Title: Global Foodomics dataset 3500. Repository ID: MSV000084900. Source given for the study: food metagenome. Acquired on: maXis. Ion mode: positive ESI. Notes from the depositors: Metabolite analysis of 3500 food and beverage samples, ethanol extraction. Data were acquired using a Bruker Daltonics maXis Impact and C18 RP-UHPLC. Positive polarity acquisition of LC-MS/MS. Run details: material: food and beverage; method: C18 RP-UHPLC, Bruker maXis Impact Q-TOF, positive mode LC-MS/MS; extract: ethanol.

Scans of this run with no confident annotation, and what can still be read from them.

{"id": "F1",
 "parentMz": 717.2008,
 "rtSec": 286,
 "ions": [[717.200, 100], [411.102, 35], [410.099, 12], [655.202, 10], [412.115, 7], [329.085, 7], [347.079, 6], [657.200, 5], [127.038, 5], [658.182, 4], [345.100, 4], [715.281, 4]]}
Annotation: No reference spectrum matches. Formula candidates: C34H37O17+ (score 0.32, explains 93%).

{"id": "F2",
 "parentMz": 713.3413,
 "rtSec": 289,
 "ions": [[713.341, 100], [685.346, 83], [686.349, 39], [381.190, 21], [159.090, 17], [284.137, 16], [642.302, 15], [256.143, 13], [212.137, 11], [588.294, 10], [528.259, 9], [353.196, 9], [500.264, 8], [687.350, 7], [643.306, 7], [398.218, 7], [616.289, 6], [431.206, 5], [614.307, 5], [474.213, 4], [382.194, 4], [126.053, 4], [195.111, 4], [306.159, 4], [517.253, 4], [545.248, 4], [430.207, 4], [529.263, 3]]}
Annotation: C37H45N8O7+; most likely C37H44N8O7 as [M+H]+. No structure assigned.

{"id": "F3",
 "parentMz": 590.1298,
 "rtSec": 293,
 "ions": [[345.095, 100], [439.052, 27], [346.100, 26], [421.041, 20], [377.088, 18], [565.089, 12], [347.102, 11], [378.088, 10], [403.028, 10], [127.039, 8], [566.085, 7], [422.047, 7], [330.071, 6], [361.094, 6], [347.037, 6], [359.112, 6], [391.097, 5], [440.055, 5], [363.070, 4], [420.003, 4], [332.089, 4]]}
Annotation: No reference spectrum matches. Formula candidates: C30H24NO12+ (score 0.08, explains 91%).
